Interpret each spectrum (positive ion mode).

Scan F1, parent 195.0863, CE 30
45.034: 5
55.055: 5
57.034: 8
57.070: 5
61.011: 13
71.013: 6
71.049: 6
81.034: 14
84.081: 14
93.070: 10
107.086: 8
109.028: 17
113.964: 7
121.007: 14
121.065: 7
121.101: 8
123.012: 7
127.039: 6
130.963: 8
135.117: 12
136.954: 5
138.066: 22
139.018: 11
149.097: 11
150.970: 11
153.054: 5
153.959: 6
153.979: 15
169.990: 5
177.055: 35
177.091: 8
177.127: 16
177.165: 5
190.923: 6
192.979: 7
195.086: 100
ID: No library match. Formula: undetermined. Small ions: 149.097 C10H13O+, 138.066 C6H8N3O+, 121.065 C8H9O+, 84.081 C5H10N+, 71.049 C4H7O+, 57.070 C4H9+, 57.034 C3H5O+, 55.055 C4H7+, 45.034 C2H5O+. tR 7 s.

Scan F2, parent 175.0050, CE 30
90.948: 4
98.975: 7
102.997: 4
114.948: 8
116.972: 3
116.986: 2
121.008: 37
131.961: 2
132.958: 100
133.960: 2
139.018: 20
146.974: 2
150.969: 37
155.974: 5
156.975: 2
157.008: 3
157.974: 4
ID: Likely inorganic or metal-containing ion. tR 11 s.

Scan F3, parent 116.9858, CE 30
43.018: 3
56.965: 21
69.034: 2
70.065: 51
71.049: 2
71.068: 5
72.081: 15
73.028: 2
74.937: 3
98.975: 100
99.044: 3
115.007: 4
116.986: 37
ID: Reads as calcium adduct ion (CaC3H4NNa+). The spectrum may be mixed. tR 8 s.

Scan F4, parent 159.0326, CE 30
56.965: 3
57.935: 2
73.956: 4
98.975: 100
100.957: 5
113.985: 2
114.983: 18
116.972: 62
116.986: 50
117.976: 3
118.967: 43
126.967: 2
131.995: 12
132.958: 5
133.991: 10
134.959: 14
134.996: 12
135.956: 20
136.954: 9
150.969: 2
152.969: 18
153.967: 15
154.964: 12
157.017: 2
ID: Likely inorganic or metal-containing ion. The spectrum may be mixed. tR 5 s.

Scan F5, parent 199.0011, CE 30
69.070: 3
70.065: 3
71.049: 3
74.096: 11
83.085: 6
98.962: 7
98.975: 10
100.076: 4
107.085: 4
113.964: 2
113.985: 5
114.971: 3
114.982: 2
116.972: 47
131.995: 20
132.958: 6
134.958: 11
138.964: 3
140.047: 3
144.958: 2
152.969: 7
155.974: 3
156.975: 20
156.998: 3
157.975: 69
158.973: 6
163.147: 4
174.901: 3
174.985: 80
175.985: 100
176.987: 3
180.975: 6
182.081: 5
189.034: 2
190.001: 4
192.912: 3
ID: Likely inorganic or metal-containing ion. tR 11 s.

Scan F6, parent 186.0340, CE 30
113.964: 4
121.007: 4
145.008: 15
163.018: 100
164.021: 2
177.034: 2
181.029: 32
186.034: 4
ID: Likely metal adduct ion. tR 6 s.

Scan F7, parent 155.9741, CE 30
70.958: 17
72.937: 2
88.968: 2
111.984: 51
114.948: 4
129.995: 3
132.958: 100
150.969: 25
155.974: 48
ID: Likely inorganic or metal-containing ion. tR 10 s.

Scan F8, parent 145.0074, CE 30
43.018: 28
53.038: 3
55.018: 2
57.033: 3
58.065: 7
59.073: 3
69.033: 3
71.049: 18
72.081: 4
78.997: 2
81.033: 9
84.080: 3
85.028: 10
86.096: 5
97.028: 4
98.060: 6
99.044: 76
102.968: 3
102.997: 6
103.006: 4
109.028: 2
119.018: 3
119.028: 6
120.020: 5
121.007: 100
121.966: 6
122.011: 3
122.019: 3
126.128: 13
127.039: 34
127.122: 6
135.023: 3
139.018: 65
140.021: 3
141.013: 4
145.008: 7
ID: Likely metal adduct ion. The spectrum may be mixed. tR 9 s.

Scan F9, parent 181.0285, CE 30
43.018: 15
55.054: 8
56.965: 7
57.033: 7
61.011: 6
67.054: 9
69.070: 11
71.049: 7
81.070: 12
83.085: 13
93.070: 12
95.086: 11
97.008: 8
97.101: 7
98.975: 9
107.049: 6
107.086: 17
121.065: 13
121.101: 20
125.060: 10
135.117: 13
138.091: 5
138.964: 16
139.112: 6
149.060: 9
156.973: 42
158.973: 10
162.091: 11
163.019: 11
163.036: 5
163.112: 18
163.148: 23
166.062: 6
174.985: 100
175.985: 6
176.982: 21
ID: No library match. Formula: undetermined. Small ions: 107.049 C7H7O+, 57.033 C3H5O+, 43.018 C2H3O+. The spectrum may be mixed. tR 8 s.

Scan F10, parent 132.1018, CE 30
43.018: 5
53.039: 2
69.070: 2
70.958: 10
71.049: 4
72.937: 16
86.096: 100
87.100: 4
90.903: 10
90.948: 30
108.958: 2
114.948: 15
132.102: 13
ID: Tentatively Isoleucine, CCC(C)C(N)C(=O)O or a related isomer (C6H13NO2, [M+H]+). Class: Carboxylic acids and derivatives. tR 6 s.
Peak assignments: 43.018 C2H3O+; 86.096 C5H12N+; 132.102 C6H14NO2+ precursor
Chance of each structure for C6H13NO2 [M+H]+: Isoleucine, CCC(C)C(N)C(=O)O 0.59; Leucine, CC(C)CC(N)C(=O)O 0.06; other 0.35

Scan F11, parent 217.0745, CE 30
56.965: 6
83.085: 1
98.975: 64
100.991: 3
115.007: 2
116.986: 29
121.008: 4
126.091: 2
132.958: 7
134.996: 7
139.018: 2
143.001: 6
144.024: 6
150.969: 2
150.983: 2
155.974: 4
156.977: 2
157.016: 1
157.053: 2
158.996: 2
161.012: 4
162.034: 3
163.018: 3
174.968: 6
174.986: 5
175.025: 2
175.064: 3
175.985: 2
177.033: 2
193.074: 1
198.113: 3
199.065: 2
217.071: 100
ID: Reads as calcium adduct ion (CaC9H16NONa+). The spectrum may be mixed. tR 8 s.

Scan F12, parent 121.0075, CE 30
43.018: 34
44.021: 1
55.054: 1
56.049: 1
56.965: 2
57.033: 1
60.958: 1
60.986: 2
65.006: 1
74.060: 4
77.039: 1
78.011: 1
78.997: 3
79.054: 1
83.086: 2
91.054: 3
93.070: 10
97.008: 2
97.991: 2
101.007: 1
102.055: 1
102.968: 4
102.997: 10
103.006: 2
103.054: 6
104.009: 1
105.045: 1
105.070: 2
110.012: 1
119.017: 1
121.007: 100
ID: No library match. Formula: undetermined. Small ions: 43.018 C2H3O+. The spectrum may be mixed. tR 8 s.

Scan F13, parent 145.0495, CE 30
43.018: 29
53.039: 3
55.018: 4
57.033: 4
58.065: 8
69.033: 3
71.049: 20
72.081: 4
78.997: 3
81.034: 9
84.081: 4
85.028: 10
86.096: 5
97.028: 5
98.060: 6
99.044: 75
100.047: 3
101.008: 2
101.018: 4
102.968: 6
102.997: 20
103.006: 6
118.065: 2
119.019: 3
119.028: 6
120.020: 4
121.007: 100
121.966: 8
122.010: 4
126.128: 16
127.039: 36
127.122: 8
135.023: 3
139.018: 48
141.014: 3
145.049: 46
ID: Composition C6H9O4+; not identified further. tR 7 s.

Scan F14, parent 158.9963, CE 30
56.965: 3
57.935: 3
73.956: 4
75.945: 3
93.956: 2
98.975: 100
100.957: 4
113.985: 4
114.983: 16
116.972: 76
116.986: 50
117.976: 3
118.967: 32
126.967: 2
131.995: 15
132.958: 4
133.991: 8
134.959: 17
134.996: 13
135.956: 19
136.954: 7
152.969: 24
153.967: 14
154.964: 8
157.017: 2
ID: Likely inorganic or metal-containing ion. The spectrum may be mixed. tR 7 s.

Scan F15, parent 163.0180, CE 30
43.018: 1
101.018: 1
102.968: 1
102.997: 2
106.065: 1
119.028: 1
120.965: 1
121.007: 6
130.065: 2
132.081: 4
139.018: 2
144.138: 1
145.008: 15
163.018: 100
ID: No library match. Formula: undetermined. Precursor loses H2O to 145.008, C2H2O to 121.007, C2H4O2 to 102.997. tR 10 s.

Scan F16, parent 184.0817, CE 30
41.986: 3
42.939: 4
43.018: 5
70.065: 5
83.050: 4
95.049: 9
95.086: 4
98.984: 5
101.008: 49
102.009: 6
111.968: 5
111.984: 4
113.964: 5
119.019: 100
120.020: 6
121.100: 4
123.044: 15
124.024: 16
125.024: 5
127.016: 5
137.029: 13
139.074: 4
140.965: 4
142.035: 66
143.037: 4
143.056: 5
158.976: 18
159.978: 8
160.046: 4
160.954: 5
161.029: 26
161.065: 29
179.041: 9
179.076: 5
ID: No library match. Formula: undetermined. Precursor loses C3H6 to 142.035. tR 10 s.

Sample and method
Species: Medicago sativa (alfalfa silage)
Instrument: Thermo Orbitrap Exploris 120
Method: positive mode
Material: alfalfa silage
Treatment: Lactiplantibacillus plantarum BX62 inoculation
Run details: factor: BX62 inoculation; sample source: BX62 Silage; chromatography: Reversed phase; Phenomenex Kinetex HILIC (50 x 2.1 mm, 2.6 μm)
Title: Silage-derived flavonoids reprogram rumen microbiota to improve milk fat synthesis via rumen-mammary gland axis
